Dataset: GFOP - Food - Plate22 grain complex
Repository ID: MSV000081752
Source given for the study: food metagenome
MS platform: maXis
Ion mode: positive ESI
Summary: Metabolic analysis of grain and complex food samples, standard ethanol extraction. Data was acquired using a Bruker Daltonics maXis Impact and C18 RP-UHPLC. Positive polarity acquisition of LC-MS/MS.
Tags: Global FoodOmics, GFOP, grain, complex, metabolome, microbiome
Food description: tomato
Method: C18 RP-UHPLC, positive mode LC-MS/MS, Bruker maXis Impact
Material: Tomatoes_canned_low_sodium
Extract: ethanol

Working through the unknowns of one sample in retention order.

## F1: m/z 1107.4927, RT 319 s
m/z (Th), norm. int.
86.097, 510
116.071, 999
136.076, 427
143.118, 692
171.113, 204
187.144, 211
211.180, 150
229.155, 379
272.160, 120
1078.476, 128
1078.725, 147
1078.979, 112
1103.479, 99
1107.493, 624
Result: Small ions: 171.113 C8H15N2O2+, 136.076 C8H10NO+, 116.071 C5H10NO2+. Often a marker: 136.076 (tyrosine immonium); isomers are possible.

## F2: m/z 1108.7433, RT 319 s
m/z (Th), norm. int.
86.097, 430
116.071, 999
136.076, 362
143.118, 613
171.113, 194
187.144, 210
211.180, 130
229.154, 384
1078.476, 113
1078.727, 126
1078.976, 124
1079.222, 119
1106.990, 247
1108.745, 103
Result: Mass differences fit CH2O to 1078.727. Small ions: 143.118 C7H15N2O+, 136.076 C8H10NO+, 116.071 C5H10NO2+, 86.097 C5H12N+. Often a marker: 136.076 (tyrosine immonium), 86.097 (leucine or isoleucine immonium); isomers are possible.

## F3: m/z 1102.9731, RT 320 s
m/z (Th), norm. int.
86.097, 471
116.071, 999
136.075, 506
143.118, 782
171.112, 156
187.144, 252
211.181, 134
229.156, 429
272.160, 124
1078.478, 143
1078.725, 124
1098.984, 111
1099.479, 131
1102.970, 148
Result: Small ions: 143.118 C7H15N2O+, 116.071 C5H10NO2+, 86.097 C5H12N+. Often a marker: 86.097 (leucine or isoleucine immonium); isomers are possible.

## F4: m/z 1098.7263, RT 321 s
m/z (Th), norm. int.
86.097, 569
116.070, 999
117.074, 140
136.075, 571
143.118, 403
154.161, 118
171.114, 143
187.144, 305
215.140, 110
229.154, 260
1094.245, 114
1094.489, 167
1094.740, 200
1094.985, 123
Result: Small ions: 143.118 C7H15N2O+, 116.070 C5H10NO2+, 86.097 C5H12N+. Often a marker: 86.097 (leucine or isoleucine immonium); isomers are possible.

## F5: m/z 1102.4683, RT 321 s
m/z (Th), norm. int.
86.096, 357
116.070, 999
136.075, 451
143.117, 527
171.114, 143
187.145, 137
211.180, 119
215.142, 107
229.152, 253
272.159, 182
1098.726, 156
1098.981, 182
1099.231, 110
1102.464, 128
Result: Small ions: 116.070 C5H10NO2+, 86.096 C5H12N+. Often a marker: 86.096 (leucine or isoleucine immonium); isomers are possible.

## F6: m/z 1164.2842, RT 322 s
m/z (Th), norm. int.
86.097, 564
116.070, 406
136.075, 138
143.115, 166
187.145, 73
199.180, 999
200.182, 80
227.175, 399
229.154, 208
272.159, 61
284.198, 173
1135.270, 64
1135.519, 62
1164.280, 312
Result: Small ions: 116.070 C5H10NO2+, 86.097 C5H12N+. Often a marker: 86.097 (leucine or isoleucine immonium); isomers are possible.

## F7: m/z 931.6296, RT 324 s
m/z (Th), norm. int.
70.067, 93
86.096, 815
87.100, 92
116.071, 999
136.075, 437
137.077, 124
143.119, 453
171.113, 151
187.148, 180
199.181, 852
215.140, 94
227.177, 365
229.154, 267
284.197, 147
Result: Small ions: 116.071 C5H10NO2+, 86.096 C5H12N+. Often a marker: 86.096 (leucine or isoleucine immonium); isomers are possible.

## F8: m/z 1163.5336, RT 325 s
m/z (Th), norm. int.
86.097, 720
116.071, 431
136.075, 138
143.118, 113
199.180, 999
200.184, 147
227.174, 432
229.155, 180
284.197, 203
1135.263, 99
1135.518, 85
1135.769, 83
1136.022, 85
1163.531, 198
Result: Small ions: 143.118 C7H15N2O+, 116.071 C5H10NO2+, 86.097 C5H12N+. Often a marker: 86.097 (leucine or isoleucine immonium); isomers are possible.

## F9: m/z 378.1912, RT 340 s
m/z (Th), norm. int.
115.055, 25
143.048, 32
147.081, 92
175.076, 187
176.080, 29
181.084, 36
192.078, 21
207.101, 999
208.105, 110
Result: C20H28NO6+; most likely C20H24O6 as [M+NH4]+. No structure assigned.
Chance of each structure for C20H24O6 [M+NH4]+: COc1cc(C2CC(C)c3cc(OC)c(O)c(OC)c32)cc(OC)c1O (18%); COc1cc(C=CC(C)c2cc(OC)c(O)c(OC)c2)cc(OC)c1O (9%); COc1cc(C2CCCc3cc(OC)c(O)c(OC)c32)cc(OC)c1O (in silico) (3%); something else (70%)
Peaks: 147.081 C10H11O+; 207.101 C12H15O3+

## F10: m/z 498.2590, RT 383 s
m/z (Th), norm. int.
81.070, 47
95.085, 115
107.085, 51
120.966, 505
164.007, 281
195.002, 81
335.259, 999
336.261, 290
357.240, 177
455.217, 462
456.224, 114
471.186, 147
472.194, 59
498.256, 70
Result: A weak lead: LPE 18:3, C23H42NO7P, [M+Na]+.
Peaks: 81.070 C6H9+; 95.085 C7H11+; 107.085 C8H11+; 164.007 C2H8NNaO4P+; 195.002 C3H9NaO6P+; 335.259 C21H35O3+; 455.217 C21H37NaO7P+ loss of C2H5N; 498.256 C23H42NNaO7P+ (precursor)

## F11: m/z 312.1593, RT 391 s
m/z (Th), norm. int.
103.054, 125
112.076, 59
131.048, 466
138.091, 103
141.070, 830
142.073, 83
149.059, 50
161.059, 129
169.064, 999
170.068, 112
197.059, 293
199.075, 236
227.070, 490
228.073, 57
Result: Likely Piperettine, O=C(C=CC=CC=Cc1ccc2c(c1)OCO2)N1CCCCC1 (C19H21NO3, [M+H]+).
Chance of each structure for C19H21NO3 [M+H]+: Piperettine, O=C(C=CC=CC=Cc1ccc2c(c1)OCO2)N1CCCCC1 (71%); something else (29%)
Peaks: 103.054 C8H7+; 112.076 C6H10NO+ (piece *C(=O)N1CCCCC1); 131.048 C9H7O+; 138.091 C8H12NO+ (piece *C=CC(=O)N1CCCCC1); 141.070 C11H9+; 149.059 C9H9O2+ (piece *C=Cc1ccc2c(c1)OCO2); 161.059 C10H9O2+; 169.064 C12H9O+; 197.059 C13H9O2+; 199.075 C13H11O2+ (piece *C=CC=CC=Cc1ccc2c(c1)OCO2); 227.070 C14H11O3+ (piece *C(=O)C=CC=CC=Cc1ccc2c(c1)OCO2)

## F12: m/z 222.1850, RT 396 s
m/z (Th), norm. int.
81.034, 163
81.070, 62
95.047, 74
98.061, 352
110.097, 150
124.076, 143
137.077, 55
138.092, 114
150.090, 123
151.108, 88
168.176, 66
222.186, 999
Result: Ion formula probably C14H24NO+. The call may need more than this one scan.
Peaks: 81.034 C5H5O+; 81.070 C6H9+; 110.097 C7H12N+; 124.076 C7H10NO+ loss of C7H14; 138.092 C8H12NO+ loss of C6H12; 150.090 C9H12NO+ loss of C5H12; 222.186 C14H24NO+ (precursor)

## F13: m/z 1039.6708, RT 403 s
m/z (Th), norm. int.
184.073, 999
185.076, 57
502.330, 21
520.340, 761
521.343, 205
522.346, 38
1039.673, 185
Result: Ion formula probably C52H101N2O14P2+.
Peaks: 184.073 C5H15NO4P+; 1039.673 C52H101N2O14P2+ (precursor)

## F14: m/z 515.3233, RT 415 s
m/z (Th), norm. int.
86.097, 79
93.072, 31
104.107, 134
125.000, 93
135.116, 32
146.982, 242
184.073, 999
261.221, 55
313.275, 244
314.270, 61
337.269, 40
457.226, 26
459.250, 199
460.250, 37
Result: Small ions: 104.107 C5H14NO+, 86.097 C5H12N+.

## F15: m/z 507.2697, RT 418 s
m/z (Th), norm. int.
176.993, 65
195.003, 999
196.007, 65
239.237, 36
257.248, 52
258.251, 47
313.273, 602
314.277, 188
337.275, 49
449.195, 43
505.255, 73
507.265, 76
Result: Probably LPG 16:0, C22H45O9P, as [M+Na]+.
Peaks: 176.993 C3H7NaO5P+; 195.003 C3H9NaO6P+; 257.248 C16H33O2+; 313.273 C19H37O3+; 337.275 C21H37O3+; 507.265 C22H45NaO9P+ (precursor)

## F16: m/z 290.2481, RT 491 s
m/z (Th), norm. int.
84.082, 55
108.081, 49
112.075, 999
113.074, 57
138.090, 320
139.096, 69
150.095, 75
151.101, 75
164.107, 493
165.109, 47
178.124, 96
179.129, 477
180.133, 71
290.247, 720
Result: A weak lead: FA 14:3 amide of piperidine, C19H31NO, [M+H]+.
Peaks: 108.081 C7H10N+; 112.075 C6H10NO+; 164.107 C10H14NO+; 179.129 C11H17NO+•; 290.247 C19H32NO+ (precursor)

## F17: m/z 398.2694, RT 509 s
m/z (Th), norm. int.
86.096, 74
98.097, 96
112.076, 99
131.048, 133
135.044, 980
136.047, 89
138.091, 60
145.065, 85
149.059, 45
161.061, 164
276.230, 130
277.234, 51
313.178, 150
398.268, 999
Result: Tentatively O=C(C=CCCCCCCCCC=Cc1ccc2c(c1)OCO2)N1CCCCC1 or a related isomer (C25H35NO3, [M+H]+). Class: Benzodioxoles.
Chance of each structure for C25H35NO3 [M+H]+: O=C(C=CCCCCCCCCC=Cc1ccc2c(c1)OCO2)N1CCCCC1 (56%); something else (44%)
Peaks: 86.096 C5H12N+; 112.076 C6H10NO+; 135.044 C8H7O2+; 138.091 C8H12NO+; 145.065 C10H9O+; 149.059 C9H9O2+; 313.178 C20H25O3+ loss of C5H11N; 398.268 C25H36NO3+ (precursor)

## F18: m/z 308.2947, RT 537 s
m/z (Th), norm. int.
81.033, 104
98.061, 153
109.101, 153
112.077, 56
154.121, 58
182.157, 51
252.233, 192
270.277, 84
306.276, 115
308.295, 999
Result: Composition C20H38NO+; not identified further. This scan alone may not settle the call.

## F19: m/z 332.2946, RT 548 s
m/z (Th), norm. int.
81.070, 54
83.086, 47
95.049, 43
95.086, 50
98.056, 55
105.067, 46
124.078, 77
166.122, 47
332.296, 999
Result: Ion formula probably C22H38NO+.

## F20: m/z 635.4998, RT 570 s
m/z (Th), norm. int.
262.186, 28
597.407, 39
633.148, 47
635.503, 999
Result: Ion formula probably C37H70NaO6+. The selected precursor is its M+2 isotope peak.
